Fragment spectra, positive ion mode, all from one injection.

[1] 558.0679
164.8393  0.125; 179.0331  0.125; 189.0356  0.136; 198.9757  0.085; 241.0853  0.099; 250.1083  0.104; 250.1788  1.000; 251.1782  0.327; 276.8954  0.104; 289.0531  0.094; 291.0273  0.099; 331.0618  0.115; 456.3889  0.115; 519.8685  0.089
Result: Formula: undetermined. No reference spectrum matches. Eluted at 4.8 min.

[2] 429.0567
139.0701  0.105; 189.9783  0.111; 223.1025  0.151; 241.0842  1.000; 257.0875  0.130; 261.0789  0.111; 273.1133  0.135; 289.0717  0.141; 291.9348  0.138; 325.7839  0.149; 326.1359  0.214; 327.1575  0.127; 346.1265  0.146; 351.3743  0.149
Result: Formula candidates: C11H19N4O10P2+ (67% of fragment height). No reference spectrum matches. Eluted at 4.3 min.

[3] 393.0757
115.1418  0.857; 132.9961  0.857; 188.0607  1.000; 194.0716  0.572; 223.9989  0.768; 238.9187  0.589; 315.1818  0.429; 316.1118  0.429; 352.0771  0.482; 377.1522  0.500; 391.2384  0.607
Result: Best ion formula, uncertain: C20H14ClN4O3+. A better scan would help confirm this. Eluted at 3.3 min.

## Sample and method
Acquired on: maXis
Run type: standard
Method: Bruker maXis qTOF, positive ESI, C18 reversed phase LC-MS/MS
Material: natural product library compound MLS001140705
Project: NIH Natural Products Library
